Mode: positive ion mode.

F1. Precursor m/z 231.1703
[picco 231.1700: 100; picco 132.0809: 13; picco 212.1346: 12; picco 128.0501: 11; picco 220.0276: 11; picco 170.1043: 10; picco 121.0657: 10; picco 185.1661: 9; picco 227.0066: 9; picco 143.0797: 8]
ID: Ion formula C11H23N2O3+; adduct and structure open. This scan alone may not settle the call. Retention time: 1.2 min.

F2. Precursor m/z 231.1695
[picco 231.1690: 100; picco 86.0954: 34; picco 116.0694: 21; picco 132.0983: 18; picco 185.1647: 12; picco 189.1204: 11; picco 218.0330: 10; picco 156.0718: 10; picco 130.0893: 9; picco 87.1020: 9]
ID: Tentative composition C11H23N2O3+. Retention time: 1.2 min.

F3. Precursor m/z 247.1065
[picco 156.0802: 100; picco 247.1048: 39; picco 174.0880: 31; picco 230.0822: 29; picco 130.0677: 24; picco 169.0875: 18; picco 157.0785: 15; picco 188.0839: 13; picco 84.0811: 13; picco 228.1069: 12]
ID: Ion formula C13H15N2O3+; adduct and structure open. This scan alone may not settle the call. Retention time: 1.4 min.

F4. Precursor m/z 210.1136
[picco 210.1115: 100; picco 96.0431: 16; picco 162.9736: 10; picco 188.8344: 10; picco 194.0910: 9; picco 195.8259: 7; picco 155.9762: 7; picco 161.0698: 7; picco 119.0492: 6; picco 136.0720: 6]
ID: Tentative composition C11H16NO3+. This scan alone may not settle the call. Retention time: 1.4 min.

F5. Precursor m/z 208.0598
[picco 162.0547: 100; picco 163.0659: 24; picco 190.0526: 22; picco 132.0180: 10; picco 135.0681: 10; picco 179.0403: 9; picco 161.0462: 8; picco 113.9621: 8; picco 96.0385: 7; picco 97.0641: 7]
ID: Tentative composition C10H10NO4+. Confidence 0.75. Retention time: 1.5 min.
Assigned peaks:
- 162.0547: C9H8NO2+ (CH2O2 lost)
- 135.0681: C8H9NO+•

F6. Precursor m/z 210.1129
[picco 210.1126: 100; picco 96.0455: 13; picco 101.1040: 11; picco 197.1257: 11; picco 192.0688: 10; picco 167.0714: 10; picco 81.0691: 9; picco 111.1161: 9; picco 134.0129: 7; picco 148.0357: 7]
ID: Tentative composition C11H16NO3+. This scan alone may not settle the call. Retention time: 1.5 min.

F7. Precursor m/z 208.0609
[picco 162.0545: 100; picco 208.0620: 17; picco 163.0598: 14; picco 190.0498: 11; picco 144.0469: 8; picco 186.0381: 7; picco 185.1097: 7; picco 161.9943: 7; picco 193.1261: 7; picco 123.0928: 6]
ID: Tentative composition C10H10NO4+. This scan alone may not settle the call. Confidence 0.89. Retention time: 1.5 min.
Assigned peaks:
- 208.0620: precursor
- 190.0498: C10H8NO3+ (H2O lost)
- 162.0545: C9H8NO2+ (CH2O2 lost)

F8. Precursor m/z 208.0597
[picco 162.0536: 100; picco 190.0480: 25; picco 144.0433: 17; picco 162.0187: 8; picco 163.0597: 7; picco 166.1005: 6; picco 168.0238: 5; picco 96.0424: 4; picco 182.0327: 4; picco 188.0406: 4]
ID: Ion formula C10H10NO4+; adduct and structure open. This scan alone may not settle the call. Retention time: 1.5 min.

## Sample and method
Sample origin: Homo sapiens
MS platform: maXis
Run details: material: feces; method: reverse phase C18, ESI positive, maXis II; clinical group: healthy; extract: methanol-water (1:1)
Data set: twin study
Accession: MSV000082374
